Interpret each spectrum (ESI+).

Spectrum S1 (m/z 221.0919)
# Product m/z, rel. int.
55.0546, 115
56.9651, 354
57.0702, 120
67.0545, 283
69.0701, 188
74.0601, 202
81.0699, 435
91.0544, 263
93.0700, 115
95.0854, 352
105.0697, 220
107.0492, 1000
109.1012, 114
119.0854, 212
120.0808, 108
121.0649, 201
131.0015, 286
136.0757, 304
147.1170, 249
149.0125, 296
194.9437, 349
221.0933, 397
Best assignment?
[M+H]+ of C11H12N2O3; a weak lead is O=C1CNC(=O)C(Cc2ccc(O)cc2)N1 or something close to it. It comes off at 1.3 min.
Peak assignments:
- m/z 55.0546 C4H7+
- m/z 57.0702 C4H9+
- m/z 67.0545 C5H7+
- m/z 69.0701 C5H9+
- m/z 74.0601 C3H8NO+
- m/z 81.0699 C6H9+
- m/z 91.0544 C7H7+
- m/z 93.0700 C7H9+
- m/z 95.0854 C7H11+
- m/z 105.0697 C8H9+
- m/z 107.0492 C7H7O+
- m/z 109.1012 C8H13+
- m/z 119.0854 C9H11+
- m/z 120.0808 C8H10N+
- m/z 121.0649 C8H9O+
- m/z 136.0757 C8H10NO+
- m/z 221.0933 C11H13N2O3+ precursor
Structure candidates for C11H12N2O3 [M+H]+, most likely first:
- O=C1CNC(=O)C(Cc2ccc(O)cc2)N1 (63%)
- not listed (37%)

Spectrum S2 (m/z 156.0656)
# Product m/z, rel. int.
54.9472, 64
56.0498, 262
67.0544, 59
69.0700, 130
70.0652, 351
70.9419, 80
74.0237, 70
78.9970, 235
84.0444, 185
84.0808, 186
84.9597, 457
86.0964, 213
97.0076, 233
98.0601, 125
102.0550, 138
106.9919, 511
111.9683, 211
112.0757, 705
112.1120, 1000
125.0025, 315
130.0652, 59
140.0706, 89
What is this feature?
Tentative composition C7H10NO3+. Another ion of the same compound would help confirm this. Much of the strong signal is not assigned to this ion. It comes off at 0.3 min.

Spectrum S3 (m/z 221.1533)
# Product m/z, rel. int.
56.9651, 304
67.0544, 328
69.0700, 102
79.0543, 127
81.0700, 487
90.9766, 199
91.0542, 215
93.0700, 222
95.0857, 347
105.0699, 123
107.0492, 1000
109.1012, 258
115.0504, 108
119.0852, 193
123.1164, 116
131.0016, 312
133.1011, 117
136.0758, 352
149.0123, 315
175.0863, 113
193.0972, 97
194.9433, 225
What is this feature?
Tentative composition C14H21O2+. This spectrum alone may not be enough to confirm it. It comes off at 1.6 min.
Peak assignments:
- m/z 67.0544 C5H7+
- m/z 69.0700 C5H9+
- m/z 79.0543 C6H7+
- m/z 81.0700 C6H9+
- m/z 91.0542 C7H7+
- m/z 93.0700 C7H9+
- m/z 95.0857 C7H11+
- m/z 105.0699 C8H9+
- m/z 107.0492 C7H7O+
- m/z 109.1012 C8H13+
- m/z 119.0852 C9H11+
- m/z 123.1164 C9H15+
- m/z 133.1011 C10H13+

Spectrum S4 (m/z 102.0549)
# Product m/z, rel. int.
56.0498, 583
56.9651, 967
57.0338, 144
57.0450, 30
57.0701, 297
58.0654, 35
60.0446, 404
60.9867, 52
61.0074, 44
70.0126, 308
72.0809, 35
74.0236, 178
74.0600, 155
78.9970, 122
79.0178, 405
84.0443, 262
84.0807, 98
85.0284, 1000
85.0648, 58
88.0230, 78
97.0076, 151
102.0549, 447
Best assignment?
Ion C4H8NO2+, likely [M+H]+ of C4H7NO2; structure open. It comes off at 0.7 min.
Peak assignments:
- m/z 56.0498 C3H6N+
- m/z 57.0338 C3H5O+
- m/z 60.0446 C2H6NO+
- m/z 74.0236 C2H4NO2+
- m/z 74.0600 C3H8NO+
- m/z 84.0443 C4H6NO+
- m/z 85.0284 C4H5O2+
- m/z 102.0549 C4H8NO2+ precursor

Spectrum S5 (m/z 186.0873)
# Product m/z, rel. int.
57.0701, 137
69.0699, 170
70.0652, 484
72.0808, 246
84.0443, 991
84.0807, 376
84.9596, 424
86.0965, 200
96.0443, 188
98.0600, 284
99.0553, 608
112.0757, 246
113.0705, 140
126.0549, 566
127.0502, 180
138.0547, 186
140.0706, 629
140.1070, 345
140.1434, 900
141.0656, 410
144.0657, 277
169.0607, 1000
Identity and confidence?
Tentative composition C7H12N3O3+. It comes off at 1.9 min.
Peak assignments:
- m/z 57.0701 C4H9+
- m/z 69.0699 C5H9+
- m/z 70.0652 C4H8N+
- m/z 72.0808 C4H10N+
- m/z 84.0443 C4H6NO+
- m/z 84.0807 C5H10N+
- m/z 86.0965 C5H12N+
- m/z 96.0443 C5H6NO+
- m/z 98.0600 C5H8NO+
- m/z 99.0553 C4H7N2O+
- m/z 112.0757 C6H10NO+
- m/z 113.0705 C5H9N2O+
- m/z 126.0549 C6H8NO2+
- m/z 127.0502 C5H7N2O2+
- m/z 141.0656 C6H9N2O2+
- m/z 144.0657 C6H10NO3+
- m/z 169.0607 C7H9N2O3+

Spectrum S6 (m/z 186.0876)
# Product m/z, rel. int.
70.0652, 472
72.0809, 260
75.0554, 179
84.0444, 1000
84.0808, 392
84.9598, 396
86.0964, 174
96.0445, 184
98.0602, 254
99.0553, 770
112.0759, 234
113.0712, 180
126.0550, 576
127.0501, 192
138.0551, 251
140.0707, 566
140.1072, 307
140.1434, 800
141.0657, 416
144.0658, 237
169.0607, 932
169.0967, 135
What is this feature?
Tentative composition C7H12N3O3+. It comes off at 1.5 min.
Peak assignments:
- m/z 70.0652 C4H8N+
- m/z 72.0809 C4H10N+
- m/z 75.0554 C2H7N2O+
- m/z 84.0444 C4H6NO+
- m/z 84.0808 C5H10N+
- m/z 86.0964 C5H12N+
- m/z 96.0445 C5H6NO+
- m/z 98.0602 C5H8NO+
- m/z 99.0553 C4H7N2O+
- m/z 112.0759 C6H10NO+
- m/z 113.0712 C5H9N2O+
- m/z 126.0550 C6H8NO2+
- m/z 127.0501 C5H7N2O2+
- m/z 141.0657 C6H9N2O2+
- m/z 144.0658 C6H10NO3+
- m/z 169.0607 C7H9N2O3+

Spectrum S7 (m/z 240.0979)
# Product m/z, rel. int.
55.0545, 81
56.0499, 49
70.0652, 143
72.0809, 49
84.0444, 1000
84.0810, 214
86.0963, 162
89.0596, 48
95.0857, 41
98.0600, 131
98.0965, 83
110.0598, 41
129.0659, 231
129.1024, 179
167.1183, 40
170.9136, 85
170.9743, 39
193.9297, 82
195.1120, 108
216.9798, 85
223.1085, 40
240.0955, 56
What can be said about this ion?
Tentative composition C10H14N3O4+. It comes off at 0.9 min.
Peak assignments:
- m/z 55.0545 C4H7+
- m/z 56.0499 C3H6N+
- m/z 70.0652 C4H8N+
- m/z 72.0809 C4H10N+
- m/z 84.0444 C4H6NO+
- m/z 84.0810 C5H10N+
- m/z 89.0596 C4H9O2+
- m/z 95.0857 C7H11+
- m/z 98.0600 C5H8NO+
- m/z 98.0965 C6H12N+
- m/z 110.0598 C6H8NO+
- m/z 129.0659 C5H9N2O2+
- m/z 240.0955 C10H14N3O4+ precursor
Structure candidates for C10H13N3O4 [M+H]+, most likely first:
- N-(2,6-dioxopiperidin-3-yl)-5-oxopyrrolidine-2-carboxamide, O=C1CCC(NC(=O)C2CCC(=O)N2)C(=O)N1 (29%)
- not listed (71%)

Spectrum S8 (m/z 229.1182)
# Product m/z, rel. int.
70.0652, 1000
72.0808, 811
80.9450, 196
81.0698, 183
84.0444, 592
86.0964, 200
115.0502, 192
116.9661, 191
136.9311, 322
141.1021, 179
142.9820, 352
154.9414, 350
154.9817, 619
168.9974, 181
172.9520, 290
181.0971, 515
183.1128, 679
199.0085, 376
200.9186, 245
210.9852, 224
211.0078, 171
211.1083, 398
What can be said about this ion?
Ion C10H17N2O4+, likely [M+H]+ of C10H16N2O4; structure open. Class: Carboxylic acids and derivatives. It comes off at 1.7 min.
Peak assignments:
- m/z 70.0652 C4H8N+
- m/z 72.0808 C4H10N+
- m/z 81.0698 C6H9+
- m/z 84.0444 C4H6NO+
- m/z 86.0964 C5H12N+
- m/z 115.0502 C4H7N2O2+
- m/z 141.1021 C7H13N2O+
- m/z 181.0971 C9H13N2O2+
- m/z 183.1128 C9H15N2O2+
- m/z 211.1083 C10H15N2O3+
Structure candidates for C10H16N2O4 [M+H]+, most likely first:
- Pyroglutamylvaline, CC(C)C(NC(=O)C1CCC(=O)N1)C(=O)O (42%)
- not listed (58%)

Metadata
Acquired on: Q Exactive
Study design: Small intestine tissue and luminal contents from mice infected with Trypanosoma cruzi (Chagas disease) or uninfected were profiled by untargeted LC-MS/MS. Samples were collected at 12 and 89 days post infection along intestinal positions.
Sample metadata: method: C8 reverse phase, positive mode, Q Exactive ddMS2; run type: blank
Data set: Mice GIMap Small-Intestine Positive
